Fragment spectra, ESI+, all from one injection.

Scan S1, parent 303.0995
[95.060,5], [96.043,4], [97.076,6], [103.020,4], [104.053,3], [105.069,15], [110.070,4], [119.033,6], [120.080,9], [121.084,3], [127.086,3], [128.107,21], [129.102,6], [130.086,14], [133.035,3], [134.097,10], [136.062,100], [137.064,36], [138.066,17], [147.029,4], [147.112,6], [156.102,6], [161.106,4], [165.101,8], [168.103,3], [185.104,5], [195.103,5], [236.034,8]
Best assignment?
Low-mass fragments fit 97.076 C5H9N2+. Candidate ion formulas, none certain: C12H19N2O5S+ (100% of fragment height). Retention 1.7 min.

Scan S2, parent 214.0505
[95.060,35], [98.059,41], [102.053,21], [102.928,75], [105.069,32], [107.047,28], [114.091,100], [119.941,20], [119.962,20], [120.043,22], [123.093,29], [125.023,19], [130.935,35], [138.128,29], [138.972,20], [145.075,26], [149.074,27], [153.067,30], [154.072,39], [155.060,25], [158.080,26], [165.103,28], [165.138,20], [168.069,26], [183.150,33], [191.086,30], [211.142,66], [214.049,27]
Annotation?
Low-mass fragments fit 102.053 C4H8NO2+. Retention 1.7 min.

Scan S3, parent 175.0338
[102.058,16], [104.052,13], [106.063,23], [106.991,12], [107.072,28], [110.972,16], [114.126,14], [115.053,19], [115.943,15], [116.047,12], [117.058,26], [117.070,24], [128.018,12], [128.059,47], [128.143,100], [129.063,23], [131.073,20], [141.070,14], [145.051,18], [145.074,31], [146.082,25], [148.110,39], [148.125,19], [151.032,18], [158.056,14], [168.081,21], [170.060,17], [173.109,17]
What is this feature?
Unassigned. Retention 1.7 min.

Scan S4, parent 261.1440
[98.063,10], [102.054,28] C4H8NO2+, [103.054,16] C8H7+, [104.052,41], [105.069,13] C8H9+, [114.053,9] C5H8NO2+, [115.075,13] C6H11O2+, [126.100,10], [128.067,10], [128.107,15] C7H14NO+, [129.068,11] C10H9+, [130.049,100] C5H8NO3+, [132.101,65] C6H14NO2+, [133.032,11], [142.050,10] C6H8NO3+, [146.061,11] C9H8NO+, [152.106,24] C9H14NO+, [156.079,11], [170.118,37] C9H16NO2+ (C2H5NO3 lost), [183.091,24], [191.087,15], [192.092,37], [193.095,13], [198.113,97] C10H16NO3+ (CH5NO2 lost), [203.083,10], [220.087,22], [221.093,10], [244.119,17] C11H18NO5+ (NH3 lost)
Identity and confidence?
[M+H]+ of C11H20N2O5; a weak lead is gamma-Glutamylleucine, CC(C)CC(NC(=O)CCC(N)C(=O)O)C(=O)O or something close to it. Class: Carboxylic acids and derivatives. (p = 0.56). Retention 1.8 min.
Chance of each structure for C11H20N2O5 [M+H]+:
gamma-Glu-Ile, CCC(C)C(NC(=O)CCC(N)C(=O)O)C(=O)O 30%
gamma-Glutamylleucine, CC(C)CC(NC(=O)CCC(N)C(=O)O)C(=O)O 7%
2-[[(4S)-4-amino-4-carboxybutanoyl]amino]hexanoic acid, CCCCC(NC(=O)CCC(N)C(=O)O)C(=O)O 7%
other 56%

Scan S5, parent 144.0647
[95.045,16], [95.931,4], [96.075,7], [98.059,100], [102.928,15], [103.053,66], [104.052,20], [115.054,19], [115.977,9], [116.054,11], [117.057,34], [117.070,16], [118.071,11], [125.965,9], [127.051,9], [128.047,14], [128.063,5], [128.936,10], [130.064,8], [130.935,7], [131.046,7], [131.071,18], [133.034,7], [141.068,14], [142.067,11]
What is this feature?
Ion formula probably C6H10NO3+. Some main peaks are unassigned, so the spectrum may be mixed. Retention 1.8 min.

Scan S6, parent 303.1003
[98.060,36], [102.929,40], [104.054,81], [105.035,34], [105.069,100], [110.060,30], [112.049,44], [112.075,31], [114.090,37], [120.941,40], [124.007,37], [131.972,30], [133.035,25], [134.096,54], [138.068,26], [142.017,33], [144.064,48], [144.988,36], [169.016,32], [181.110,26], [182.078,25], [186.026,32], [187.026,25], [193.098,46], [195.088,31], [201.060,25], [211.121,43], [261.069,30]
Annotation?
Unknown. Retention 1.9 min.

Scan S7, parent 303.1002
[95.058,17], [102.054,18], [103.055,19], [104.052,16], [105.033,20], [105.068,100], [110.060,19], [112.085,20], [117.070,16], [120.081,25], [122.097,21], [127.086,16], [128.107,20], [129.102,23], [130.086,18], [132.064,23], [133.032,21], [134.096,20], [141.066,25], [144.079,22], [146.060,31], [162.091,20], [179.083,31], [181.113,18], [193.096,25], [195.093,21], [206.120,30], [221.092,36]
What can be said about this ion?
Low-mass fragments fit 132.064 C5H10NO3+, 122.097 C8H12N+, 102.054 C4H8NO2+. Retention 2.0 min.

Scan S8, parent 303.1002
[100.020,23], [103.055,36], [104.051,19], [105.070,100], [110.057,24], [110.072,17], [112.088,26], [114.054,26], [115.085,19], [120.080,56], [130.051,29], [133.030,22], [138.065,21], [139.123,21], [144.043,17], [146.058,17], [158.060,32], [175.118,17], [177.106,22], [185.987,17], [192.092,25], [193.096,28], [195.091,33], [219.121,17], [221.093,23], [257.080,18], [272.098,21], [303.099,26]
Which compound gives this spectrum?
Losses from the precursor: C8H13NO5 to 100.020. Low-mass fragments fit 139.123 C8H15N2+, 115.085 C5H11N2O+. Retention 2.0 min.

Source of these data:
Organism or sample type: Photorhabdus or Xenorhabdus
Acquired on: impact
Preparation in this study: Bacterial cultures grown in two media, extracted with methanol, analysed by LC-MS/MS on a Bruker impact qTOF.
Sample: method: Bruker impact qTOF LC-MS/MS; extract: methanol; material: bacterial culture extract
Dataset: PhotoXeno Thai screen
